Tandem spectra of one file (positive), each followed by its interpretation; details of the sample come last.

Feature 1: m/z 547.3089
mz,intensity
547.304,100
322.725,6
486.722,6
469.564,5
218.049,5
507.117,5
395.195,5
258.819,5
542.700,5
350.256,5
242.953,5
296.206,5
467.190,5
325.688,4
Tentative composition C25H48NaO11+. Another ion of the same compound would help confirm this. Eluted at 7.6 min.

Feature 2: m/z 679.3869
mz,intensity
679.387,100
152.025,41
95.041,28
Likely formula C31H60O14 ([M+Na]+, ion C31H60NaO14+). Another ion of the same compound would help confirm this. Estimated probability 0.75. Eluted at 7.8 min.

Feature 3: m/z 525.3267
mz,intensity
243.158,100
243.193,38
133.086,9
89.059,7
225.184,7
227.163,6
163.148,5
Tentative composition C25H49O11+. Another ion of the same compound would help confirm this. Estimated probability 0.81. Eluted at 7.7 min.
Peaks:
- m/z 89.059 C4H9O2+
- m/z 225.184 C14H25O2+
- m/z 227.163 C13H23O3+
- m/z 243.158 C13H23O4+
- m/z 243.193 C14H27O3+

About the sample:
Source given for the study: environmental samples
Acquired on: LTQ Orbitrap Elite
Material: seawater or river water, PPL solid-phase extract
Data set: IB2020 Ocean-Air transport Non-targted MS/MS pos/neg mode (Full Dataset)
